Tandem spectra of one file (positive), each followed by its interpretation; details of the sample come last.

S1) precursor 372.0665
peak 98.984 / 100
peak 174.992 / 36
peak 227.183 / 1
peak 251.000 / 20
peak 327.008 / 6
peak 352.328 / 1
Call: Ranked ion formulas (unconfirmed): C9H20NNaO11P+ (92% of fragment height). Eluted at 276 s.

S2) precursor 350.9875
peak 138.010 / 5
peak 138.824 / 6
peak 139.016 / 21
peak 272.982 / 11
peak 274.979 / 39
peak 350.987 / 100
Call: Reads as inorganic or metal-containing ion. Eluted at 276 s.

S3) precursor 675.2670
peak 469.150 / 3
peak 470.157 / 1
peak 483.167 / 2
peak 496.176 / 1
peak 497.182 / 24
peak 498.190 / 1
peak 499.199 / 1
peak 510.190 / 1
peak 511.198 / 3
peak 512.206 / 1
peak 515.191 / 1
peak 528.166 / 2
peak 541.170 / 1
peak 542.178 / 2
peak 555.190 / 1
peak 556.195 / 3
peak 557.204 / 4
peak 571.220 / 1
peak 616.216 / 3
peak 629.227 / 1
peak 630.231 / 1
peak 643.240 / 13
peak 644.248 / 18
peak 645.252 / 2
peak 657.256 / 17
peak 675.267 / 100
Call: Neutral losses: H2O to 657.256, CH4O to 643.240. Ranked ion formulas (unconfirmed): C35H39N4O10+ (97% of fragment height). Eluted at 280 s.

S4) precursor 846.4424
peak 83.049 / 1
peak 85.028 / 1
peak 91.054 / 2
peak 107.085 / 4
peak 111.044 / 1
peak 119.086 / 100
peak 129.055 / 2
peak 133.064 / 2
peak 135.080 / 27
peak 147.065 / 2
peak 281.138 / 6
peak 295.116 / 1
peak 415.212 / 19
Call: By mass alone: 135.080 C9H11O+, 119.086 C9H11+. Eluted at 290 s.

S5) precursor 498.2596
peak 81.070 / 4 [C6H9+]
peak 95.086 / 3
peak 109.101 / 2
peak 119.085 / 3
peak 120.966 / 11
peak 176.992 / 4
peak 195.003 / 11 [C3H9NaO6P+]
peak 335.258 / 16 [C21H35O3+]
peak 357.240 / 4
peak 375.248 / 6
peak 437.206 / 32 [C21H35NaO6P+ loss of C2H7NO]
peak 455.217 / 100 [C21H37NaO7P+ loss of C2H5N]
peak 498.260 / 23 [precursor]
Call: A weak lead: LPE 18:3, C23H42NO7P, [M+Na]+. Eluted at 292 s.

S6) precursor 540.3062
peak 86.097 / 17 [C5H12N+]
peak 93.070 / 1
peak 95.086 / 1
peak 104.107 / 100 [C5H14NO+]
peak 119.085 / 1
peak 146.982 / 22 [C2H5NaO4P+]
peak 335.257 / 5
peak 437.203 / 1
peak 481.233 / 65 [C23H39NaO7P+ loss of C3H9N]
peak 540.307 / 12 [precursor]
Call: C26H48NNaO7P+; most likely C26H48NO7P as [M+Na]+. No structure assigned. Class: Glycerophospholipids. Eluted at 293 s.

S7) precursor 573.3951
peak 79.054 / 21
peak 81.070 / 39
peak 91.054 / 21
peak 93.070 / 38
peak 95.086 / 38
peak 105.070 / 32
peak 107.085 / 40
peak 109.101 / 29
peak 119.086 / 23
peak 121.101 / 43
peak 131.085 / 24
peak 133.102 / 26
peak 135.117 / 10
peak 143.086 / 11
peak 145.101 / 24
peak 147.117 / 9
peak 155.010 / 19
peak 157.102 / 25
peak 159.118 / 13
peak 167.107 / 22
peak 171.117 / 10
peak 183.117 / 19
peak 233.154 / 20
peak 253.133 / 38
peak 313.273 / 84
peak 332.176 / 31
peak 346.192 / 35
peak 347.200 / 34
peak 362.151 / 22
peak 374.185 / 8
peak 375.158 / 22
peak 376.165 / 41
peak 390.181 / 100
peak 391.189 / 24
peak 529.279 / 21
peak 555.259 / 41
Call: By mass alone: 171.117 C13H15+, 159.118 C12H15+, 157.102 C12H13+, 147.117 C11H15+, 145.101 C11H13+, 143.086 C11H11+, 135.117 C10H15+, 133.102 C10H13+, 131.085 C10H11+, 121.101 C9H13+, 119.086 C9H11+, 109.101 C8H13+, 107.085 C8H11+, 105.070 C8H9+, 95.086 C7H11+, 93.070 C7H9+, 91.054 C7H7+, 81.070 C6H9+, 79.054 C6H7+. Often a marker: 91.054 (benzyl or tropylium); isomers are possible. Ranked ion formulas (unconfirmed): C38H53O4+ (85% of fragment height). Eluted at 298 s.

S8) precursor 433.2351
peak 79.054 / 10 [C6H7+]
peak 81.070 / 32 [C6H9+]
peak 86.911 / 4
peak 91.054 / 5 [C7H7+]
peak 93.070 / 26 [C7H9+]
peak 95.085 / 39 [C7H11+]
peak 98.984 / 36 [H4O4P+]
peak 101.078 / 5
peak 107.086 / 25 [C8H11+]
peak 109.101 / 26 [C8H13+]
peak 119.086 / 10 [C9H11+]
peak 121.101 / 21 [C9H13+]
peak 122.038 / 4
peak 131.086 / 7 [C10H11+]
peak 133.102 / 7 [C10H13+]
peak 135.117 / 18 [C10H15+]
peak 143.860 / 4
peak 145.101 / 5 [C11H13+]
peak 147.117 / 4 [C11H15+]
peak 149.132 / 8 [C11H17+]
peak 152.024 / 5
peak 155.011 / 11 [C3H8O5P+]
peak 159.117 / 6 [C12H15+]
peak 161.133 / 7 [C12H17+]
peak 163.148 / 9 [C12H19+]
peak 200.886 / 5
peak 243.211 / 19 [C18H27+]
peak 261.222 / 55 [C18H29O+]
peak 323.883 / 5
peak 335.257 / 100 [C21H35O3+ loss of H3PO4]
peak 373.107 / 5
Call: A weak lead: LPA 18:3, C21H37O7P, [M+H]+. Eluted at 299 s.

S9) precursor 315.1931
peak 105.034 / 20 [C7H5O+]
peak 127.117 / 2
peak 149.060 / 100 [C9H9O2+]
peak 223.065 / 4
peak 250.112 / 2
peak 315.193 / 77 [precursor]
Call: C18H28NaO3+; most likely C18H28O3 as [M+Na]+. No structure assigned. This ion alone may not settle the call. Eluted at 299 s.

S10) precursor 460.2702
peak 95.049 / 1
peak 107.086 / 1
peak 113.060 / 14 [C6H9O2+]
peak 119.086 / 16 [C9H11+]
peak 131.070 / 2
peak 133.065 / 100 [C9H9O+]
peak 135.080 / 4
peak 151.076 / 3
peak 263.128 / 10 [C15H19O4+]
peak 281.138 / 15 [C15H21O5+]
Call: Ion formula probably C26H38NO6+. Eluted at 300 s.

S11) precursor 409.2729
peak 79.054 / 10 [C6H7+]
peak 81.070 / 35 [C6H9+]
peak 91.054 / 19 [C7H7+]
peak 91.914 / 11
peak 93.070 / 48 [C7H9+]
peak 95.049 / 38 [C6H7O+]
peak 95.085 / 42 [C7H11+]
peak 100.021 / 9
peak 105.070 / 65 [C8H9+]
peak 107.086 / 32 [C8H11+]
peak 109.101 / 14 [C8H13+]
peak 119.085 / 42 [C9H11+]
peak 121.101 / 21 [C9H13+]
peak 123.081 / 12 [C8H11O+]
peak 131.086 / 32 [C10H11+]
peak 133.101 / 34 [C10H13+]
peak 135.081 / 10 [C9H11O+]
peak 143.086 / 14 [C11H11+]
peak 145.101 / 56 [C11H13+]
peak 147.080 / 40 [C10H11O+]
peak 147.117 / 43 [C11H15+]
peak 151.076 / 14 [C9H11O2+]
peak 157.101 / 42 [C12H13+]
peak 159.116 / 29 [C12H15+]
peak 161.133 / 13 [C12H17+]
peak 165.091 / 73 [C10H13O2+]
peak 169.100 / 12 [C13H13+]
peak 171.116 / 15 [C13H15+]
peak 175.112 / 15 [C12H15O+]
peak 183.117 / 13 [C14H15+]
peak 185.133 / 9 [C14H17+]
peak 203.142 / 18 [C14H19O+]
peak 207.138 / 11 [C13H19O2+]
peak 211.149 / 10 [C16H19+]
peak 221.154 / 100 [C14H21O2+]
peak 409.273 / 42 [precursor]
Call: C27H37O3+; most likely C27H36O3 as [M+H]+. No structure assigned. Eluted at 304 s.
Chance of each structure for C27H36O3 [M+H]+: Apo-10'-violaxanthal, CC(C=CC=O)=CC=CC=C(C)C=CC=C(C)C=CC12OC1(C)CC(O)CC2(C)C: 0.23; CC(C=CC=O)=CC=CC=C(C)C=CC=C(C)C1C=C2C(C)(C)CC(O)CC2(C)O1 (in silico): 0.05; CC(=O)CCCC(C)(C)C(=O)C=CC(C)=CC=CC(C)=CC=CC=C(C)C=CC=O: 0.03; other: 0.69

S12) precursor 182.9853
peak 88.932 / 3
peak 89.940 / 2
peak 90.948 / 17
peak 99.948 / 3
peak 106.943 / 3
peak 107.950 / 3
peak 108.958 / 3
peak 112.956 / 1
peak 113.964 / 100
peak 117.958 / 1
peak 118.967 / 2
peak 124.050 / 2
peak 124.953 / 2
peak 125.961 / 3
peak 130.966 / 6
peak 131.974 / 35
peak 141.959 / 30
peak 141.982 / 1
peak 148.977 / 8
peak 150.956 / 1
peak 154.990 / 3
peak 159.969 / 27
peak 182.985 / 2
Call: Reads as inorganic or metal-containing ion. Eluted at 304 s.

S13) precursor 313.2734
peak 81.070 / 15 [C6H9+]
peak 83.086 / 6 [C6H11+]
peak 84.959 / 3
peak 85.101 / 19 [C6H13+]
peak 89.060 / 4
peak 95.086 / 23 [C7H11+]
peak 97.101 / 5 [C7H13+]
peak 109.101 / 18 [C8H13+]
peak 128.063 / 3
peak 248.901 / 11
peak 257.247 / 7 [C16H33O2+ loss of C3H4O]
peak 266.910 / 4
peak 268.262 / 21
peak 313.273 / 100 [precursor]
Call: Likely the lipid MG 16:0 (C19H38O4, [M+H-H2O]+). Eluted at 304 s.

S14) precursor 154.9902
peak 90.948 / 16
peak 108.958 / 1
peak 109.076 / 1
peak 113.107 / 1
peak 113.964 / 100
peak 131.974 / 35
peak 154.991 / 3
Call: Reads as inorganic or metal-containing ion. Eluted at 305 s.

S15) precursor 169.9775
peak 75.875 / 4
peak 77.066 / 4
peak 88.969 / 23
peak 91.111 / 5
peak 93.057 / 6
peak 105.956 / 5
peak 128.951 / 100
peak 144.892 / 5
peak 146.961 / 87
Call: Reads as inorganic or metal-containing ion. Eluted at 305 s.

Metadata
Source: Cucumis melo
Acquired on: Q Exactive
Treatment: Pseudomonas 3610
Material: leaf 2
Data set: bacterized plants
MassIVE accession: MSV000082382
